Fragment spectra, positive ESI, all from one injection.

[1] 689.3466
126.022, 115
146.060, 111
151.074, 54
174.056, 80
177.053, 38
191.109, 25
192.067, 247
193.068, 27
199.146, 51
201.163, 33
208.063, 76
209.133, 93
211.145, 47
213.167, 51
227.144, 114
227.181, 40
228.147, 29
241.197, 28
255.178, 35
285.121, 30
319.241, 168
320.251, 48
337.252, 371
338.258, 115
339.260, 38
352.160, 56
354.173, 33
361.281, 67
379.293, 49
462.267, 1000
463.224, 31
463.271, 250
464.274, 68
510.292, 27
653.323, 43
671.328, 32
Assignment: Tentative composition C36H53N2O9S+. tR 317 s.
Structure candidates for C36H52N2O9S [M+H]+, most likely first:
CC(CCC(=O)NCCS(=O)(=O)O)C1CCC2C3C(O)CC4CC(OC(=O)CC5C(=O)Nc6ccccc65)CCC4(C)C3CC(O)C12C (in silico) (0.16)
none of these (0.84)
Fragment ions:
126.022 C2H8NO3S+
146.060 C9H8NO+
208.063 C7H14NO4S+
209.133 C16H17+
211.145 C11H19N2O2+
213.167 C13H25S+
352.160 C14H26NO9+
653.323 C36H49N2O7S+ loss of 2 H2O

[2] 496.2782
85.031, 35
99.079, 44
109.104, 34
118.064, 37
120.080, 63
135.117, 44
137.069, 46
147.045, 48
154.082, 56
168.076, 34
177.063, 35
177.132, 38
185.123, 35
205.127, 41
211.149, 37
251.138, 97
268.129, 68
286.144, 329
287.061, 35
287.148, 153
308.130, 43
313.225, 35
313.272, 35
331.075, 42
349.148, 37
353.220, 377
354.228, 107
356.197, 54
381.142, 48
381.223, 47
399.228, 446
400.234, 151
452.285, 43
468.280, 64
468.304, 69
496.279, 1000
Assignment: Tentative composition C26H39N3NaO5+. Another ion of the same compound would help confirm this. tR 320 s.
Fragment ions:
120.080 C8H10N+
135.117 C10H15+
137.069 C5H10N2NaO+
147.045 C9H7O2+
154.082 C3H12N3O4+
168.076 C7H10N3O2+
177.063 C7H10N2NaO2+
251.138 C13H19N2O3+
286.144 C17H20NO3+
354.228 C19H32NO5+
381.142 C19H22N2NaO5+
399.228 C23H31N2O4+ loss of C3H8NNaO
452.285 C25H39N3NaO3+ loss of CO2
468.280 C25H39N3NaO4+ loss of CO
496.279 precursor

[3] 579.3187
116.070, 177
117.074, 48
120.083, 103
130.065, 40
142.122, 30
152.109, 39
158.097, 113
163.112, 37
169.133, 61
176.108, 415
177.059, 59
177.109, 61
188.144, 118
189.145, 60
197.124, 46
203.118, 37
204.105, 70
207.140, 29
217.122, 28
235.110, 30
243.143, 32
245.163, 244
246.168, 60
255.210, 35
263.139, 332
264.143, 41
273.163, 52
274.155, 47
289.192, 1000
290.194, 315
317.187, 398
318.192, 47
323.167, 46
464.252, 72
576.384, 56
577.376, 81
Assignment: Ion C32H43N4O6+, likely [M+H]+ of C32H42N4O6; structure open. tR 321 s.
Fragment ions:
116.070 C5H10NO2+
158.097 C11H12N+
169.133 C9H17N2O+
176.108 C11H14NO+
188.144 C13H18N+
197.124 C5H17N4O4+
245.163 C15H21N2O+
263.139 C14H19N2O3+
273.163 C21H21+
274.155 C15H20N3O2+
289.192 C17H25N2O2+
317.187 C18H25N2O3+
464.252 C27H34N3O4+

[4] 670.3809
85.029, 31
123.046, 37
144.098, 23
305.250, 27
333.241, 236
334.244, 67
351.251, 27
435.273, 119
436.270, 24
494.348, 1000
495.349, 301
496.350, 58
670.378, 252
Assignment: Ion C34H56NO12+, likely [M+H]+ of C34H55NO12; structure open. tR 324 s.
Structure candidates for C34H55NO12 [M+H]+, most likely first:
C[N+](C)(C)CC(CC(=O)[O-])OC(=O)CCCCCCCCCCCCCCc1cc(O)cc(OC2OC(C(=O)O)C(O)C(O)C2O)c1 (in silico) (0.22)
none of these (0.78)
Fragment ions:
333.241 C21H33O3+
435.273 C25H39O6+
494.348 C28H48NO6+
670.378 precursor

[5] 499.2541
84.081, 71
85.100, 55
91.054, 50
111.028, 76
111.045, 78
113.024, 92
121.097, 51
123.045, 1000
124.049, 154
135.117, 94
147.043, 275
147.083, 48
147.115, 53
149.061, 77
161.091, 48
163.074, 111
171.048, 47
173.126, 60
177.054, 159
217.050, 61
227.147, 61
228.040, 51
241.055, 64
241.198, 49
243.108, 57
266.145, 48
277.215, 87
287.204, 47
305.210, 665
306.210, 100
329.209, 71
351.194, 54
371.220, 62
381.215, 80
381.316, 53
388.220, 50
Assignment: Composition C25H39O10+; not identified further. A better scan would help confirm this. tR 324 s.

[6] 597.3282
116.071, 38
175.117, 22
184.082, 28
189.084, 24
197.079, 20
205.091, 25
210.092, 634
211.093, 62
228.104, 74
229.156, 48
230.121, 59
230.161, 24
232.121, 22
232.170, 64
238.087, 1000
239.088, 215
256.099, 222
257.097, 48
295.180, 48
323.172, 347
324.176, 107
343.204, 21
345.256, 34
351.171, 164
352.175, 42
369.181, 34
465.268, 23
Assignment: Tentative composition C32H45N4O7+. Another ion of the same compound would help confirm this. tR 326 s.
Fragment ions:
210.092 C14H12NO+
232.170 C15H22NO+
238.087 C15H12NO2+
256.099 C18H12N2+•
257.097 C19H13O+
295.180 C19H23N2O+
323.172 C15H23N4O4+
351.171 C21H23N2O3+

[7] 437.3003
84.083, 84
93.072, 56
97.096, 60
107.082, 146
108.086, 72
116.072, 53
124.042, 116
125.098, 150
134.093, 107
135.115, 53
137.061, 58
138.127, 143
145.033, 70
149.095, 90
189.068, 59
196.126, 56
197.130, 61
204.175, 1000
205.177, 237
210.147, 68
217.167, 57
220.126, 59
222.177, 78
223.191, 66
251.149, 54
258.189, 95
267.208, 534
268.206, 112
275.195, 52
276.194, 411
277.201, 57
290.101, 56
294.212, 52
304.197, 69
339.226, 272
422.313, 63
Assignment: Tentative composition C24H41N2O5+. tR 337 s.
Fragment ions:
107.082 C3H11N2O2+
138.127 C9H16N+
149.095 C10H13O+
204.175 C14H22N+
267.208 C15H27N2O2+
275.195 C13H27N2O4+
276.194 C17H26NO2+
277.201 C14H29O5+
339.226 C18H31N2O4+ loss of C6H10O

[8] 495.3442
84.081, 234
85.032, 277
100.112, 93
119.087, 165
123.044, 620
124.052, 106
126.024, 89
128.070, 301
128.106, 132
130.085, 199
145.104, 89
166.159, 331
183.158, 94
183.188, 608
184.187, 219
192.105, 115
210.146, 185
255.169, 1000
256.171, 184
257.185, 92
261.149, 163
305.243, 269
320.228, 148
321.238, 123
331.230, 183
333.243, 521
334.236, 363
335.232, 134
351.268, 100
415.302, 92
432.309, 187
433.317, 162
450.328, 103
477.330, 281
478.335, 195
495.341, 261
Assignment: Tentative composition C27H47N2O6+. A better scan would help confirm this. tR 340 s.
Fragment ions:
84.081 C5H10N+
100.112 C6H14N+
123.044 C7H7O2+
124.052 C7H8O2+•
128.070 C6H10NO2+
166.159 C11H20N+
255.169 C13H23N2O3+
257.185 C13H25N2O3+
261.149 C16H21O3+
305.243 C15H33N2O4+
321.238 C15H33N2O5+
331.230 C24H29N+•
333.243 C21H33O3+
334.236 C20H32NO3+
335.232 C19H31N2O3+
351.268 C25H35O+
432.309 C26H42NO4+ loss of CH5NO2
433.317 C26H43NO4+•
477.330 C27H45N2O5+ loss of H2O
495.341 precursor

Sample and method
Sample origin: Mus musculus
MS platform: maXis
Preparation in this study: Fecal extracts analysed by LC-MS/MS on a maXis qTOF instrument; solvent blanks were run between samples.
This injection: method: maXis qTOF, LC-MS/MS; treatment: antibiotics (ampicillin, vancomycin, neomycin, metronidazole) and bile acid gavage; material: feces; time: 48 hours
Project: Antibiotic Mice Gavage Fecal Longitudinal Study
